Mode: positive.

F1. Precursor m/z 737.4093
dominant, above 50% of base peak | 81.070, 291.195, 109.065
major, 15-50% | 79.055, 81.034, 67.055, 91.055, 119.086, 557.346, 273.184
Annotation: Tentative composition C39H61O13+. Energy setting: 27.5.
Peak assignments: 557.346 C33H49O7+ (C6H12O6 lost) | 291.195 C18H27O3+ | 273.184 C18H25O2+ | 119.086 C9H11+ | 109.065 C7H9O+ | 91.055 C7H7+ | 81.070 C6H9+ | 81.034 C5H5O+ | 79.055 C6H7+ | 67.055 C5H7+

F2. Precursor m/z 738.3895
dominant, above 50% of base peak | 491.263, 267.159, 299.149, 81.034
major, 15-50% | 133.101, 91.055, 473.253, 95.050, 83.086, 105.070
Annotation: Tentative composition C34H60NO16+. Energy setting: 27.5.
Peak assignments: 299.149 C15H23O6+ | 267.159 C15H23O4+ | 133.101 C10H13+ | 105.070 C8H9+ | 95.050 C6H7O+ | 91.055 C7H7+ | 83.086 C6H11+ | 81.034 C5H5O+

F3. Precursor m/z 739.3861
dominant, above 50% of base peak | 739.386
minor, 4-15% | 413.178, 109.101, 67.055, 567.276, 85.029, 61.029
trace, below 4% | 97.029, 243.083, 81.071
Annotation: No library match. Formula candidates: C42H59O9S+, score 0.39; C36H60NaO14+, score 0.12. Fragments with one fitting formula: 109.101 C8H13+, 97.029 C5H5O2+, 85.029 C4H5O2+, 81.071 C6H9+, 67.055 C5H7+. Energy setting: 27.5.

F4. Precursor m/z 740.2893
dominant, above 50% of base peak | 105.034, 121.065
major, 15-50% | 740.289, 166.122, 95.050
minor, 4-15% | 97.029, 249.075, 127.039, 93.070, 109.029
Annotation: C38H46NO14+; most likely C38H45NO14 as [M+H]+. No structure assigned. Energy setting: 27.5.
Peak assignments: 740.289 precursor | 249.075 C13H13O5+ | 166.122 C10H16NO+ | 127.039 C6H7O3+ | 121.065 C8H9O+ | 109.029 C6H5O2+ | 105.034 C7H5O+ | 97.029 C5H5O2+ | 95.050 C6H7O+ | 93.070 C7H9+

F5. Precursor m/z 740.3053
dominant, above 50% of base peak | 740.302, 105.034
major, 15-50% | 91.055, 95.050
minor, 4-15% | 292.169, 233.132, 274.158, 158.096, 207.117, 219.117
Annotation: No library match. Formula candidates: C42H46NO11+, score 0.38. Fragments with one fitting formula: 158.096 C11H12N+, 95.050 C6H7O+, 91.055 C7H7+. Energy setting: 27.5.

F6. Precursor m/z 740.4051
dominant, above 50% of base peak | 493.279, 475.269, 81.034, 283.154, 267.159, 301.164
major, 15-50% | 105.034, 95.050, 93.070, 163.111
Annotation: Tentative composition C34H62NO16+. Energy setting: 27.5.
Peak assignments: 301.164 C15H25O6+ | 283.154 C15H23O5+ | 267.159 C15H23O4+ | 163.111 C11H15O+ | 105.034 C7H5O+ | 95.050 C6H7O+ | 93.070 C7H9+ | 81.034 C5H5O+

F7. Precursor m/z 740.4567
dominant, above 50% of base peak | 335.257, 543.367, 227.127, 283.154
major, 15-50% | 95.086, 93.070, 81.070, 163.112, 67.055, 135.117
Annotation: Tentative composition C39H66NO12+. Energy setting: 27.5.
Peak assignments: 543.367 C33H51O6+ (C6H15NO6 lost) | 335.257 C21H35O3+ | 283.154 C15H23O5+ | 227.127 C12H19O4+ | 163.112 C11H15O+ | 135.117 C10H15+ | 95.086 C7H11+ | 93.070 C7H9+ | 81.070 C6H9+ | 67.055 C5H7+

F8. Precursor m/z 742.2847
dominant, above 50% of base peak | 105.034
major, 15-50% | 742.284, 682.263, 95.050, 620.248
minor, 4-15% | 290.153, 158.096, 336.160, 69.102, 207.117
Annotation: C41H44NO12+; most likely C41H43NO12 as [M+H]+. No structure assigned. Energy setting: 27.5.
Peak assignments: 742.284 precursor | 682.263 C39H40NO10+ (C2H4O2 lost) | 620.248 C34H38NO10+ (C7H6O2 lost) | 336.160 C21H22NO3+ | 290.153 C20H20NO+ | 207.117 C16H15+ | 158.096 C11H12N+ | 105.034 C7H5O+ | 95.050 C6H7O+

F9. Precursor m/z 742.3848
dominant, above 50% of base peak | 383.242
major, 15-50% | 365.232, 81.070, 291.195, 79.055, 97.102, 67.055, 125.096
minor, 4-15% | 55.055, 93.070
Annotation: C33H60NO17+; most likely C33H56O17 as [M+NH4]+. No structure assigned. Energy setting: 27.5.
Peak assignments: 383.242 C21H35O6+ | 365.232 C21H33O5+ | 291.195 C18H27O3+ | 125.096 C8H13O+ | 97.102 C7H13+ | 93.070 C7H9+ | 81.070 C6H9+ | 79.055 C6H7+ | 67.055 C5H7+ | 55.055 C4H7+

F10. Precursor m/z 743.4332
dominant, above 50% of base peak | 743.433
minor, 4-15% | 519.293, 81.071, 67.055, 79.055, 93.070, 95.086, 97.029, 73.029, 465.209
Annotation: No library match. Formula candidates: C40H64NaO11+, score 0.23. Fragments with one fitting formula: 97.029 C5H5O2+, 95.086 C7H11+, 93.070 C7H9+, 81.071 C6H9+, 79.055 C6H7+, 73.029 C3H5O2+, 67.055 C5H7+. Energy setting: 27.5.

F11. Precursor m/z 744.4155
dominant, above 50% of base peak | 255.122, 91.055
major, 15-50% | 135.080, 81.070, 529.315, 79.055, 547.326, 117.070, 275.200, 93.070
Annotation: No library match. Formula candidates: C37H62NO14+, score 0.62. Top candidate: [M+NH4]+ of C37H58O14. If C37H62NO14+: assigned ions: 547.326 C31H47O8+, 275.200 C18H27O2+, 255.122 C13H19O5+, 135.080 C9H11O+, 117.070 C9H9+, 93.070 C7H9+, 91.055 C7H7+, 81.070 C6H9+, 79.055 C6H7+. Energy setting: 27.5.

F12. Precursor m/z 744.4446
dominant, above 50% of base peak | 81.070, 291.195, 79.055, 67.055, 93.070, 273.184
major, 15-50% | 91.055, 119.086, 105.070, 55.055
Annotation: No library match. Formula candidates: C38H67NO11P+, score 0.22. Fragments with one fitting formula: 119.086 C9H11+, 105.070 C8H9+, 93.070 C7H9+, 91.055 C7H7+, 81.070 C6H9+, 79.055 C6H7+, 67.055 C5H7+. Energy setting: 27.5.

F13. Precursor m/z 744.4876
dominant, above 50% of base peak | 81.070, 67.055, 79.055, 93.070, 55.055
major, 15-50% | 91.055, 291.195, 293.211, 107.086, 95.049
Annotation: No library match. Formula candidates: C39H70NO12+, score 0.45. Fragments with one fitting formula: 107.086 C8H11+, 95.049 C6H7O+, 93.070 C7H9+, 91.055 C7H7+, 81.070 C6H9+, 79.055 C6H7+, 67.055 C5H7+, 55.055 C4H7+. Energy setting: 27.5.

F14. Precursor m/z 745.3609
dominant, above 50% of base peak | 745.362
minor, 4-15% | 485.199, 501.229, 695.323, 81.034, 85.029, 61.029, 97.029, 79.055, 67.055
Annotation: Tentative composition C34H58NaO16+. Energy setting: 27.5.
Peak assignments: 745.362 precursor | 485.199 C21H34NaO11+ | 97.029 C5H5O2+ | 85.029 C4H5O2+ | 81.034 C5H5O+ | 79.055 C6H7+ | 67.055 C5H7+ | 61.029 C2H5O2+

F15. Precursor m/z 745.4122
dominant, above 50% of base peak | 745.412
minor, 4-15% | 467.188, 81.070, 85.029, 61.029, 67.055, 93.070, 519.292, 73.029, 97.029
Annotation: C39H62NaO12+; most likely C39H62O12 as [M+Na]+. No structure assigned. Energy setting: 27.5.
Peak assignments: 745.412 precursor | 519.292 C27H44NaO8+ | 467.188 C21H32NaO10+ | 97.029 C5H5O2+ | 93.070 C7H9+ | 85.029 C4H5O2+ | 81.070 C6H9+ | 73.029 C3H5O2+ | 67.055 C5H7+ | 61.029 C2H5O2+

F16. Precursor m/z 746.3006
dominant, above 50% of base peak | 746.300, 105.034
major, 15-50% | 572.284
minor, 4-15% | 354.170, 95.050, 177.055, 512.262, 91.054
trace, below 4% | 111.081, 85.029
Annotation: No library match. Formula candidates: C37H48NO15+, score 0.35. Fragments with one fitting formula: 95.050 C6H7O+, 91.054 C7H7+. Energy setting: 27.5.

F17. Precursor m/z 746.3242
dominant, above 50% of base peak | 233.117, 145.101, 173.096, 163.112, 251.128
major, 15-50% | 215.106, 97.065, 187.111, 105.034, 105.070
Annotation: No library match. Formula candidates: C34H52NO17+, score 0.53. Top candidate: [M+NH4]+ of C34H48O17. If C34H52NO17+: fragment formulas: 251.128 C14H19O4+, 233.117 C14H17O3+, 215.106 C14H15O2+, 187.111 C13H15O+, 173.096 C12H13O+, 163.112 C11H15O+, 145.101 C11H13+, 105.070 C8H9+, 105.034 C7H5O+, 97.065 C6H9O+. Energy setting: 27.5.

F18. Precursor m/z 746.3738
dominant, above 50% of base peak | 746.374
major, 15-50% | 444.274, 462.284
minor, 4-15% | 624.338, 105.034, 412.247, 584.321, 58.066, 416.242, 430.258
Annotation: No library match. Formula candidates: C39H56NO13+, score 0.50. If C39H56NO13+: main product ions: 624.338 C32H50NO11+, 584.321 C33H46NO8+, 462.284 C26H40NO6+, 444.274 C26H38NO5+, 430.258 C25H36NO5+, 416.242 C24H34NO5+, 412.247 C25H34NO4+, 105.034 C7H5O+, 58.066 C3H8N+. Precursor loses C6H10O5 to 584.321. Energy setting: 27.5.

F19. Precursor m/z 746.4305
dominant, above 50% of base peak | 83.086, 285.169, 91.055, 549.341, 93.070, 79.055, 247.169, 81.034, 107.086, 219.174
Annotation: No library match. Formula candidates: C37H64NO14+, score 0.44. Fragments with one fitting formula: 107.086 C8H11+, 93.070 C7H9+, 91.055 C7H7+, 83.086 C6H11+, 81.034 C5H5O+, 79.055 C6H7+. Energy setting: 27.5.

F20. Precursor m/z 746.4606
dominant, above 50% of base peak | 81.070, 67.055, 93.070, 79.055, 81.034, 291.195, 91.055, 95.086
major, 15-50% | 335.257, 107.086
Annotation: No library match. Formula candidates: C38H69NO11P+, score 0.24. Fragments with one fitting formula: 107.086 C8H11+, 95.086 C7H11+, 93.070 C7H9+, 91.055 C7H7+, 81.070 C6H9+, 81.034 C5H5O+, 79.055 C6H7+, 67.055 C5H7+. Energy setting: 27.5.

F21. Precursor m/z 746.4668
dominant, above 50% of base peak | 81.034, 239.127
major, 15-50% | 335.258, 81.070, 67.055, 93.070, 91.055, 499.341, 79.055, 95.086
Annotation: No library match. No formula scored well. Fragments with one fitting formula: 95.086 C7H11+, 93.070 C7H9+, 91.055 C7H7+, 81.070 C6H9+, 81.034 C5H5O+, 79.055 C6H7+, 67.055 C5H7+. Energy setting: 27.5.

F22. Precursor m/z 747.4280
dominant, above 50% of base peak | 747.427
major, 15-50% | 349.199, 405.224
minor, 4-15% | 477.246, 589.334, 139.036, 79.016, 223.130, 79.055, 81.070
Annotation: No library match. Formula candidates: C39H64NaO12+, score 0.56. Top candidate: [M+Na]+ of C39H64O12. If C39H64NaO12+: main product ions: 589.334 C31H50NaO9+, 477.246 C24H38NaO8+, 405.224 C21H34NaO6+, 349.199 C18H30NaO5+, 223.130 C11H20NaO3+, 139.036 C5H8NaO3+, 81.070 C6H9+, 79.055 C6H7+, 79.016 C3H4NaO+. Energy setting: 27.5.

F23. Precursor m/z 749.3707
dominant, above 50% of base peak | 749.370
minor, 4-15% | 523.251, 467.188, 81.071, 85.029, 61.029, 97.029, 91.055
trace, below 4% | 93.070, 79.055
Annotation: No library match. Formula candidates: C37H58NaO14+, score 0.22. Fragments with one fitting formula: 97.029 C5H5O2+, 93.070 C7H9+, 91.055 C7H7+, 85.029 C4H5O2+, 81.071 C6H9+, 79.055 C6H7+. Energy setting: 27.5.

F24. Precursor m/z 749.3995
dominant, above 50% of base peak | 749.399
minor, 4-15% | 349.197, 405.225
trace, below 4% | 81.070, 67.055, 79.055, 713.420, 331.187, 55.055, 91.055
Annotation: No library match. Formula candidates: C42H57N2O10+, score 0.12. Fragments with one fitting formula: 91.055 C7H7+, 81.070 C6H9+, 79.055 C6H7+, 67.055 C5H7+. Energy setting: 27.5.

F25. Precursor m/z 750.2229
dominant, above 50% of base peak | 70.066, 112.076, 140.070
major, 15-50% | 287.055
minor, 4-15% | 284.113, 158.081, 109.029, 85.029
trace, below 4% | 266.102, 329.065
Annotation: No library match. Formula candidates: C34H40NO18+, score 0.82. If C34H40NO18+: fragment formulas: 287.055 C15H11O6+, 284.113 C13H18NO6+, 158.081 C7H12NO3+, 109.029 C6H5O2+, 85.029 C4H5O2+. Energy setting: 27.5.

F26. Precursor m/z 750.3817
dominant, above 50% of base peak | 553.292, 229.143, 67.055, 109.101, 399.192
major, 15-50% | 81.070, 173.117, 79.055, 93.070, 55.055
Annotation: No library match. Formula candidates: C35H61NO14P+, score 0.18. Fragments with one fitting formula: 109.101 C8H13+, 93.070 C7H9+, 81.070 C6H9+, 79.055 C6H7+, 67.055 C5H7+. Energy setting: 27.5.

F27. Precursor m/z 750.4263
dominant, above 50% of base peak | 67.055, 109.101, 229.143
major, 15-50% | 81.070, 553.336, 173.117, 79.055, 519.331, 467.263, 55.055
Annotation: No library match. Formula candidates: C36H64NO15+, score 0.37. Fragments with one fitting formula: 109.101 C8H13+, 81.070 C6H9+, 79.055 C6H7+, 67.055 C5H7+. Energy setting: 27.5.

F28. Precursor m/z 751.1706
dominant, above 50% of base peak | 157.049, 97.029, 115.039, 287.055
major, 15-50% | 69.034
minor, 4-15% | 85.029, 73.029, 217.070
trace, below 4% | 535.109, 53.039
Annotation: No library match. Formula candidates: C33H35O20+, score 0.90; C31H36NaO20+, score 0.09. Top candidate: [M+H]+ of C33H34O20. If C33H35O20+: main product ions: 287.055 C15H11O6+, 217.070 C9H13O6+, 157.049 C7H9O4+, 115.039 C5H7O3+, 97.029 C5H5O2+, 85.029 C4H5O2+, 73.029 C3H5O2+, 69.034 C4H5O+. Energy setting: 27.5.

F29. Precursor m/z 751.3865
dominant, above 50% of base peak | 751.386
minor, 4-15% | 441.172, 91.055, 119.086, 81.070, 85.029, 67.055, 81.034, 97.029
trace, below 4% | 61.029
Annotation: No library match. Formula candidates: C37H60NaO14+, score 0.11. Fragments with one fitting formula: 119.086 C9H11+, 97.029 C5H5O2+, 91.055 C7H7+, 85.029 C4H5O2+, 81.070 C6H9+, 81.034 C5H5O+, 67.055 C5H7+, 61.029 C2H5O2+. Energy setting: 27.5.

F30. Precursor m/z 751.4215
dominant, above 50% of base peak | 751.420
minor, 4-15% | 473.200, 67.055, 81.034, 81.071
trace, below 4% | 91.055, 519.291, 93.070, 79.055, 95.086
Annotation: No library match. Formula candidates: C38H64NaO13+, score 0.14. Fragments with one fitting formula: 95.086 C7H11+, 93.070 C7H9+, 91.055 C7H7+, 81.071 C6H9+, 81.034 C5H5O+, 79.055 C6H7+, 67.055 C5H7+. Energy setting: 27.5.

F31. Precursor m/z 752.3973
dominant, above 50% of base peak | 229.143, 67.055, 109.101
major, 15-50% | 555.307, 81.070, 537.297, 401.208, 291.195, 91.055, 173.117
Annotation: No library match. Formula candidates: C40H59NNaO11+, score 0.09. Fragments with one fitting formula: 109.101 C8H13+, 91.055 C7H7+, 81.070 C6H9+, 67.055 C5H7+. Energy setting: 27.5.

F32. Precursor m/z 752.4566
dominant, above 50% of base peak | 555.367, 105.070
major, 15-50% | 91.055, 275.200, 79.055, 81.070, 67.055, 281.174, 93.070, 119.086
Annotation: Tentative composition C40H66NO12+. Energy setting: 27.5.
Peak assignments: 555.367 C34H51O6+ (C6H15NO6 lost) | 281.174 C16H25O4+ | 275.200 C18H27O2+ | 119.086 C9H11+ | 105.070 C8H9+ | 93.070 C7H9+ | 91.055 C7H7+ | 81.070 C6H9+ | 79.055 C6H7+ | 67.055 C5H7+

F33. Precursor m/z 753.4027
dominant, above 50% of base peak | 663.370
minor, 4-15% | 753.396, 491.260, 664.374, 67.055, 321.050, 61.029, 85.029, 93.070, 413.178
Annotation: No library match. No formula scored well. Fragments with one fitting formula: 93.070 C7H9+, 85.029 C4H5O2+, 67.055 C5H7+, 61.029 C2H5O2+. Energy setting: 27.5.

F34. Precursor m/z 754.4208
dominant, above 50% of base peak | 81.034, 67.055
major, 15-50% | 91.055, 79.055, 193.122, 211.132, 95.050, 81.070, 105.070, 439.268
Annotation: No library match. Formula candidates: C35H64NO16+, score 0.68. Top candidate: [M+NH4]+ of C35H60O16. If C35H64NO16+: assigned ions: 439.268 C24H39O7+, 211.132 C12H19O3+, 193.122 C12H17O2+, 105.070 C8H9+, 95.050 C6H7O+, 91.055 C7H7+, 81.070 C6H9+, 81.034 C5H5O+, 79.055 C6H7+, 67.055 C5H7+. Energy setting: 27.5.

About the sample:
Source given for the study: Aconitum carmichaelii
Mass spectrometer: Q Exactive
Title: Reference metabolome of Aconitum carmichaelii, several tissues, redundant spectra removed
